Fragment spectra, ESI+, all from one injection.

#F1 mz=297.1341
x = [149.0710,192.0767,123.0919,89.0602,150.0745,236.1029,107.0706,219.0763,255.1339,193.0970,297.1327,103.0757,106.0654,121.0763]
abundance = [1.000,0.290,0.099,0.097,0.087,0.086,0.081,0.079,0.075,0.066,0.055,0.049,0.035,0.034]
assignment = ["C8H9N2O+","C9H10N3O2+","C7H11N2+","","","","","","","C10H13N2O2+","C16H17N4O2+ precursor","C5H11O2+","",""]
Assignment: Best ion formula, uncertain: C16H17N4O2+. Another ion of the same compound would help confirm this. tR 2.2 min.

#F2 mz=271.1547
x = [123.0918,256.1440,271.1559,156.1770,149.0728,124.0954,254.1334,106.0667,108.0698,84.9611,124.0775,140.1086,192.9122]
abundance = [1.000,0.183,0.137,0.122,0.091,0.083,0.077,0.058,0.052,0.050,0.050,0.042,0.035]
assignment = ["C7H11N2+","","C15H19N4O+ precursor","","C8H9N2O+","","","C7H8N+","","","C7H10NO+","C8H14NO+",""]
Assignment: Best ion formula, uncertain: C15H19N4O+. tR 2.2 min.
Ranked candidates for C15H18N4O [M+H]+: 1,3-bis(5-amino-2-methylphenyl)urea, Cc1ccc(N)cc1NC(=O)Nc1cc(N)ccc1C, p=0.23; 1,3-bis(3-amino-4-methylphenyl)urea, Cc1ccc(NC(=O)Nc2ccc(C)c(N)c2)cc1N, p=0.07; none of these, p=0.70

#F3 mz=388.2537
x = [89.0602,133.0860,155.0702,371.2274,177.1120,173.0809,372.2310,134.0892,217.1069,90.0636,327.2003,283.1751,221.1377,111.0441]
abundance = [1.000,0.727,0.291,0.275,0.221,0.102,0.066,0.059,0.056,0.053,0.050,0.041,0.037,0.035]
assignment = ["C4H9O2+","","","C16H35O9+ loss of NH3","C8H17O4+","C8H13O4+","","","","","C14H31O8+ loss of C2H7NO","C12H27O7+","",""]
Assignment: Tentatively Octaethylene glycol, OCCOCCOCCOCCOCCOCCOCCOCCO (C16H34O9, [M+NH4]+). Likely class: Organooxygen compounds. tR 2.0 min.
Ranked candidates for C16H34O9 [M+NH4]+: Octaethylene glycol, OCCOCCOCCOCCOCCOCCOCCOCCO, p=0.54; none of these, p=0.46

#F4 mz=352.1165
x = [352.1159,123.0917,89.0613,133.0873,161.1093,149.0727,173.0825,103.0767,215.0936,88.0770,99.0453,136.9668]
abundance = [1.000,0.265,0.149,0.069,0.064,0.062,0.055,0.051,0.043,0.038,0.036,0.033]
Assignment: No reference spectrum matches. Ranked ion formulas (unconfirmed): C12H22N3O7S+ (100% of fragment height). By mass alone: 89.0613 C4H9O2+, 88.0770 C4H10NO+. Commonly read as 89.0613 (polyethylene glycol unit), though other structures fit. tR 2.2 min.

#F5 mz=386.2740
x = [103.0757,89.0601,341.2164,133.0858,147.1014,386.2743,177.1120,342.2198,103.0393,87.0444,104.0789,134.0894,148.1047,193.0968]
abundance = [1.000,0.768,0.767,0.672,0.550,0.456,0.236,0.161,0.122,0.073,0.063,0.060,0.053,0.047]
assignment = ["C5H11O2+","C4H9O2+","C15H33O8+ loss of C2H7N","","C7H15O3+","C17H40NO8+ precursor","C8H17O4+","","C4H7O3+","C4H7O2+","","","",""]
Assignment: Best ion formula, uncertain: C17H40NO8+. tR 2.3 min.

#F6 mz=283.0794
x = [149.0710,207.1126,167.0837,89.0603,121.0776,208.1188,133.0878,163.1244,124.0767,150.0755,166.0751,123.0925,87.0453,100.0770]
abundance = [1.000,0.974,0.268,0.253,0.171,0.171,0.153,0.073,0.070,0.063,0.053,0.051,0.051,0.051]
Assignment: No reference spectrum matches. No formula scored well. By mass alone: 89.0603 C4H9O2+, 87.0453 C4H7O2+. Commonly read as 89.0603 (polyethylene glycol unit), though other structures fit. tR 2.1 min.

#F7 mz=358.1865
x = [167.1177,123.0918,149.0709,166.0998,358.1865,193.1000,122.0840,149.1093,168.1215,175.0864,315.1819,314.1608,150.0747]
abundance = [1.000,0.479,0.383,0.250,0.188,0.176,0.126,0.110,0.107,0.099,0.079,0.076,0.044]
assignment = ["C9H15N2O+","C7H11N2+","C8H9N2O+","","C18H24N5O3+ precursor","C15H13+","","C9H13N2+","","C10H11N2O+","C17H23N4O2+ loss of HNCO","C16H20N5O2+ loss of C2H4O",""]
Assignment: Likely formula C18H23N5O3 ([M+H]+, ion C18H24N5O3+). tR 2.1 min.

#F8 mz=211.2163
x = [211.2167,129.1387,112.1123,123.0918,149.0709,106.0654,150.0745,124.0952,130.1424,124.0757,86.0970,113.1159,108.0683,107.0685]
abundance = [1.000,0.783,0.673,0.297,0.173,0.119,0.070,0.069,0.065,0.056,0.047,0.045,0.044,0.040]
assignment = ["C13H27N2+ precursor","C7H17N2+ loss of C6H10","C7H14N+ loss of C6H13N","","","","","","","","C5H12N+","","",""]
Assignment: Likely formula C13H26N2 ([M+H]+, ion C13H27N2+). tR 2.3 min.

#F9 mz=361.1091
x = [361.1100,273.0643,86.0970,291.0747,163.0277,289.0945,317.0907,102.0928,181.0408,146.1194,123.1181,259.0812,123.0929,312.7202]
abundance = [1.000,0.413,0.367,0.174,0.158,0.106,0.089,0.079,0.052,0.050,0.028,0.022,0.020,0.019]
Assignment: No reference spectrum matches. No formula scored well. By mass alone: 146.1194 C7H16NO2+, 123.1181 C9H15+, 102.0928 C5H12NO+, 86.0970 C5H12N+. Commonly read as 86.0970 (leucine or isoleucine immonium), though other structures fit. tR 2.1 min.

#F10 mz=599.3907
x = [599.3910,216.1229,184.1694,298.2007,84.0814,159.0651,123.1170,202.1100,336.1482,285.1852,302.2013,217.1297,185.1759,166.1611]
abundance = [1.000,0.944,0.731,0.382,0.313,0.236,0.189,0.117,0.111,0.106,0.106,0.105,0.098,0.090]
assignment = ["C31H55N2O9+ precursor","C10H18NO4+","C11H22NO+","C16H28NO4+","C5H10N+","C7H11O4+","C9H15+","","","C19H25O2+","","","","C11H20N+"]
Assignment: Best ion formula, uncertain: C31H55N2O9+. tR 2.2 min.

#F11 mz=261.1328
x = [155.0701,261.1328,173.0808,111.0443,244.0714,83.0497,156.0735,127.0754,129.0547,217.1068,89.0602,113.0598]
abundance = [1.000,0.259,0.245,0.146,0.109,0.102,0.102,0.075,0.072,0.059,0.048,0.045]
assignment = ["","C12H21O6+ precursor","C8H13O4+ loss of C4H8O2","C6H7O2+","","C5H7O+","","C7H11O2+","C6H9O3+","C10H17O5+ loss of C2H4O","C4H9O2+","C6H9O2+"]
Assignment: Best ion formula, uncertain: C12H21O6+. tR 2.1 min.
Ranked candidates for C12H20O6 [M+H]+: 1,4,7,10-tetraoxacyclohexadecane-11,16-dione, O=C1CCCCC(=O)OCCOCCOCCO1, p=0.48; none of these, p=0.52

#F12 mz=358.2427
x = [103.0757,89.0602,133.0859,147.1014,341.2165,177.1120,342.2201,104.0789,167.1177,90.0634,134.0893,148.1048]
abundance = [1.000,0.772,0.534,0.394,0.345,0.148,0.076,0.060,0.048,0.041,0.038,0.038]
assignment = ["C5H11O2+","C4H9O2+","","C7H15O3+","C15H33O8+ loss of NH3","C8H17O4+","","","","","",""]
Assignment: [M+NH4]+ of C15H32O8, probably COCCOCCOCCOCCOCCOCCOCCO. tR 2.2 min.
Ranked candidates for C15H32O8 [M+NH4]+: COCCOCCOCCOCCOCCOCCOCCO, p=0.76; none of these, p=0.24

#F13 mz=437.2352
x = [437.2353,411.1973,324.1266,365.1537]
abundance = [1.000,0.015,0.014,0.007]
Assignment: Composition C18H38NaO10+; not identified further. Another ion of the same compound would help confirm this. tR 2.3 min.

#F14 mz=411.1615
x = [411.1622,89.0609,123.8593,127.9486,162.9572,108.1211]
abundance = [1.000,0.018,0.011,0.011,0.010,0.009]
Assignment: Composition C18H28NaO9+; not identified further. Another ion of the same compound would help confirm this. tR 2.2 min.

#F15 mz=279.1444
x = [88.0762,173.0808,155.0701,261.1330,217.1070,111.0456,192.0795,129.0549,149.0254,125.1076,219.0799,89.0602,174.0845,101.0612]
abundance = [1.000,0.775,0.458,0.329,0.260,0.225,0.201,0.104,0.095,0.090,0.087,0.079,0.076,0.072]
assignment = ["","C8H13O4+","","C12H21O6+ loss of H2O","C10H17O5+ loss of C2H6O2","C6H7O2+","","C6H9O3+","","","","C4H9O2+","","C5H9O2+"]
Assignment: Composition C12H23O7+; not identified further. tR 2.1 min.

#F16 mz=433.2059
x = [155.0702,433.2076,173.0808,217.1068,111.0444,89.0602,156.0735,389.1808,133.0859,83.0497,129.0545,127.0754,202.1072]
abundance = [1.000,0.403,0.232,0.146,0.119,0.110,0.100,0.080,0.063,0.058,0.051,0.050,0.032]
assignment = ["","C20H33O10+ precursor","C8H13O4+","C10H17O5+","C6H7O2+","C4H9O2+","","C18H29O9+ loss of C2H4O","","C5H7O+","C6H9O3+","C7H11O2+",""]
Assignment: Tentatively 1,4,7,14,17,20-hexaoxacyclohexacosane-8,13,21,26-tetrone, O=C1CCCCC(=O)OCCOCCOC(=O)CCCCC(=O)OCCOCCO1 (C20H32O10, [M+H]+). tR 2.3 min.
Ranked candidates for C20H32O10 [M+H]+: 1,4,7,14,17,20-hexaoxacyclohexacosane-8,13,21,26-tetrone, O=C1CCCCC(=O)OCCOCCOC(=O)CCCCC(=O)OCCOCCO1, p=0.66; none of these, p=0.34

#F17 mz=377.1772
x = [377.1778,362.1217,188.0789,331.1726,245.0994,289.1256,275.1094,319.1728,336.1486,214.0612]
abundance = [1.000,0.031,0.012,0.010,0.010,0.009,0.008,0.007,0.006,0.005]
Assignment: Composition C15H30NaO9+; not identified further. Another ion of the same compound would help confirm this. tR 2.3 min.

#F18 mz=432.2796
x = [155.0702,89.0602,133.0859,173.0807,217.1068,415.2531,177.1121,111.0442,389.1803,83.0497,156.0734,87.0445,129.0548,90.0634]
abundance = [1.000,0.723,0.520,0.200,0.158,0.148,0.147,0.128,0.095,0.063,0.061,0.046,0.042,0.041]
assignment = ["","C4H9O2+","","C8H13O4+","C10H17O5+","C18H39O10+ loss of NH3","C8H17O4+","C6H7O2+","","C5H7O+","","C4H7O2+","C6H9O3+",""]
Assignment: Tentatively Nonaethylene glycol, OCCOCCOCCOCCOCCOCCOCCOCCOCCO (C18H38O10, [M+NH4]+). tR 2.2 min.
Ranked candidates for C18H38O10 [M+NH4]+: Nonaethylene glycol, OCCOCCOCCOCCOCCOCCOCCOCCOCCO, p=0.59; none of these, p=0.41

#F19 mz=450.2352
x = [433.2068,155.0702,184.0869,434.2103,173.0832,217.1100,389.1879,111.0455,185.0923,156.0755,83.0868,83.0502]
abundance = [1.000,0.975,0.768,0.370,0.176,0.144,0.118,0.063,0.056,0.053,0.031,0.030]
assignment = ["C20H33O10+ loss of NH3","","","","","","","C6H7O2+","","","",""]
Assignment: Tentatively 1,4,7,14,17,20-hexaoxacyclohexacosane-8,13,21,26-tetrone, O=C1CCCCC(=O)OCCOCCOC(=O)CCCCC(=O)OCCOCCO1 (C20H32O10, [M+NH4]+). tR 2.0 min.
Ranked candidates for C20H32O10 [M+NH4]+: 1,4,7,14,17,20-hexaoxacyclohexacosane-8,13,21,26-tetrone, O=C1CCCCC(=O)OCCOCCOC(=O)CCCCC(=O)OCCOCCO1, p=0.55; none of these, p=0.45

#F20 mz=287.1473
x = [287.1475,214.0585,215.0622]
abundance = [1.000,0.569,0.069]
assignment = ["C13H20N4NaO2+ precursor","C9H9N3NaO2+ loss of C4H11N",""]
Assignment: Best ion formula, uncertain: C13H20N4NaO2+. Another ion of the same compound would help confirm this. tR 2.2 min.

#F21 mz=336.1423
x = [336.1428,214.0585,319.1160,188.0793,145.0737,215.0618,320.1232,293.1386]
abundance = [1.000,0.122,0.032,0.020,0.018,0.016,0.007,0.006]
assignment = ["C16H19N5NaO2+ precursor","C9H9N3NaO2+","C16H16N4NaO2+ loss of NH3","C8H11N3NaO+","","","","C15H18N4NaO+ loss of HNCO"]
Assignment: Likely formula C16H19N5O2 ([M+Na]+, ion C16H19N5NaO2+). tR 2.2 min.

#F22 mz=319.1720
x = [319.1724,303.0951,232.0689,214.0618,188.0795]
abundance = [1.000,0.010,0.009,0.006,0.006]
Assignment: Composition C13H28NaO7+; not identified further. Another ion of the same compound would help confirm this. tR 2.1 min.

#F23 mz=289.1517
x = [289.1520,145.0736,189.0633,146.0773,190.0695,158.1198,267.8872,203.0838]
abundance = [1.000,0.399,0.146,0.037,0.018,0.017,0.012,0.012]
assignment = ["C14H22N2NaO3+ precursor","C7H10N2Na+","C8H10N2NaO2+","","","","",""]
Assignment: Best ion formula, uncertain: C14H22N2NaO3+. tR 2.0 min.

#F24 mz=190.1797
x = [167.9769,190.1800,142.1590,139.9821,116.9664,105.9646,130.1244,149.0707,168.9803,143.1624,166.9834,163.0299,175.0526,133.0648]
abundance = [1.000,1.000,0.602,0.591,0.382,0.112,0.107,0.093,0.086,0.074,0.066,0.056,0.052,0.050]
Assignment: Likely formula C10H23NO2 ([M+H]+, ion C10H24NO2+). Some main peaks are unassigned, so the spectrum may be mixed. tR 2.1 min.

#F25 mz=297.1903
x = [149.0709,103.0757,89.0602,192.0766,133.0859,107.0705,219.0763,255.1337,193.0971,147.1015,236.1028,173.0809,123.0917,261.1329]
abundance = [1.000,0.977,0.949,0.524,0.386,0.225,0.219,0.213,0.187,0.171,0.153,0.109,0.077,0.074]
assignment = ["","C5H11O2+","C4H9O2+","","","C4H11O3+","","","","C7H15O3+","","","",""]
Assignment: Likely formula C13H28O7 ([M+H]+, ion C13H29O7+). A better scan would help confirm this. tR 2.1 min.
Ranked candidates for C13H28O7 [M+H]+: hexaethylene glycol monomethyl ether, COCCOCCOCCOCCOCCOCCO, p=0.43; none of these, p=0.57

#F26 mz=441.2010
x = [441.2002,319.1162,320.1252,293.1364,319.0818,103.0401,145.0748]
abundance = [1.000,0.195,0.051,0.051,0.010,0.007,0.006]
assignment = ["C23H26N6NaO2+ precursor","C16H16N4NaO2+","","C15H18N4NaO+","","",""]
Assignment: Likely formula C23H26N6O2 ([M+Na]+, ion C23H26N6NaO2+). Likely class: Benzene and substituted derivatives. Another ion of the same compound would help confirm this. tR 2.3 min.

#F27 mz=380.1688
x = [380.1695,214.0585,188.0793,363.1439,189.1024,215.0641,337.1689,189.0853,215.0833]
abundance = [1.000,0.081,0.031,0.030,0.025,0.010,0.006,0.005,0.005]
assignment = ["C18H23N5NaO3+ precursor","C9H9N3NaO2+","","C18H20N4NaO3+ loss of NH3","C11H13N2O+","","","",""]
Assignment: Best ion formula, uncertain: C18H23N5NaO3+. tR 2.2 min.

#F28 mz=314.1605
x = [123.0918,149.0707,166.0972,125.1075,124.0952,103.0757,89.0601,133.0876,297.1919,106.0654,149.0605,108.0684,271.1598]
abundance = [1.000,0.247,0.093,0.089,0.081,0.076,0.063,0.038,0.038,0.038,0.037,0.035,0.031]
assignment = ["C7H11N2+","C8H9N2O+","C8H12N3O+","C7H13N2+","","C5H11O2+","","","","","","",""]
Assignment: Best ion formula, uncertain: C16H20N5O2+. A better scan would help confirm this. tR 2.2 min.

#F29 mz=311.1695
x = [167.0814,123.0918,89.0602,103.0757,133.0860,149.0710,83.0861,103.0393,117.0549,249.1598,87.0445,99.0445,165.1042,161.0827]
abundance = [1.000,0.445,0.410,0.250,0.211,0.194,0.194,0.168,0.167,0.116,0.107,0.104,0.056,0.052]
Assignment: Best ion formula, uncertain: C13H27O8+. Some main peaks are unassigned, so the spectrum may be mixed. tR 2.1 min.

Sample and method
Organism: Homo sapiens
Mass spectrometer: Q Exactive
Study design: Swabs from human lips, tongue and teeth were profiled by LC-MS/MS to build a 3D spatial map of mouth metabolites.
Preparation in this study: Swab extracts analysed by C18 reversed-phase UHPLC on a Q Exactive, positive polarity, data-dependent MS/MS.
Material: mouth swab
Method: C18 RP-UHPLC, Q Exactive, positive mode
Dataset: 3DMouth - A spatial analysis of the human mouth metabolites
Tags: Human, Swab, Mouth, Teeth
